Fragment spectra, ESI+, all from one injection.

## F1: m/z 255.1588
mz[105.0328]=100 (C7H5O+), mz[163.0742]=13, mz[106.0384]=12, mz[116.9977]=7, mz[119.0828]=6, mz[201.1290]=6, mz[98.9864]=6, mz[79.0543]=5 (C6H7+), mz[147.1154]=5
Interpretation: Best ion formula, uncertain: C14H23O4+. This ion alone may not settle the call. Confidence 0.89. Retention time: 4.4 min.

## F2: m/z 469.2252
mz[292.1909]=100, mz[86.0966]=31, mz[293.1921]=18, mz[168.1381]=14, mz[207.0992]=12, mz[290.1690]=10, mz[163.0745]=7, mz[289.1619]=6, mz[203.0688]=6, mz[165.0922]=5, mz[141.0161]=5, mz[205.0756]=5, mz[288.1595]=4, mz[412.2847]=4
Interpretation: Best ion formula, uncertain: C23H34NO9+. The selected precursor is its M+1 isotope peak. Confidence 0.68. Retention time: 3.9 min.

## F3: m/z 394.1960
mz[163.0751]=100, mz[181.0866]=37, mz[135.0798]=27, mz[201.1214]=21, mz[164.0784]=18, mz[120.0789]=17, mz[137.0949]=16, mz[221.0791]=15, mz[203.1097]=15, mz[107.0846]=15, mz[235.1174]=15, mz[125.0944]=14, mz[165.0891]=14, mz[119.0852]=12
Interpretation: Small ions: 119.0852 C9H11+, 107.0846 C8H11+. Retention time: 3.1 min.

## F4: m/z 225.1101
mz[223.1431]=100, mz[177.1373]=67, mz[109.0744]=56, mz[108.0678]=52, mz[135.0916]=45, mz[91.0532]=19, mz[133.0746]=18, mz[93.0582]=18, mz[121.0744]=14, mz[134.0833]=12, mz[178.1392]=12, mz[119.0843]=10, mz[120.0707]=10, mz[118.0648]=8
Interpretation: Small ions: 135.0916 C8H11N2+, 118.0648 C8H8N+. Retention time: 2.9 min.

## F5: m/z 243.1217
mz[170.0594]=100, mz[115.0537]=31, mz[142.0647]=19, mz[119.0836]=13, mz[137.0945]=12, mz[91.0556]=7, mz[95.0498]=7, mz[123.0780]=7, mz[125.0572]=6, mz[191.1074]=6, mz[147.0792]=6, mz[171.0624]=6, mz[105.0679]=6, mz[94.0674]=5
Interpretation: Small ions: 142.0647 C10H8N+. Retention time: 2.9 min.

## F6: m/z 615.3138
mz[313.1524]=100, mz[325.1544]=42, mz[202.0840]=33 (C10H13NNaO2+), mz[401.3401]=17, mz[315.1733]=16 (C23H23O+), mz[615.3170]=16 (C33H44N4NaO6+ (precursor)), mz[314.1588]=10, mz[383.3256]=10, mz[326.1554]=9, mz[146.0565]=7, mz[203.0864]=7, mz[402.3463]=5, mz[490.2327]=4, mz[233.0061]=4
Interpretation: Likely Urobilinogen, CCC1=C(C)C(Cc2[nH]c(Cc3[nH]c(CC4NC(=O)C(C)=C4CC)c(C)c3CCC(=O)O)c(CCC(=O)O)c2C)NC1=O (C33H44N4O6, [M+Na]+). Likely class: Tetrapyrroles and derivatives. Confidence 0.70. Retention time: 5.2 min.
Ranked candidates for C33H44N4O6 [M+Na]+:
  Urobilinogen, CCC1=C(C)C(Cc2[nH]c(Cc3[nH]c(CC4NC(=O)C(C)=C4CC)c(C)c3CCC(=O)O)c(CCC(=O)O)c2C)NC1=O, p=70%
  CCC1=C(C)C(Cc2[nH]c(Cc3[nH]c(CC4NC(=O)C(CC)=C4C)c(C)c3CCC(=O)O)c(CCC(=O)O)c2C)NC1=O, p=8%
  not listed, p=22%

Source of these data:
Sample origin: Homo sapiens
Instrument: maXis
Sample: treatment: storage in freezer for 3 months; material: urine
Title: Urine Storage Study 5.16.22
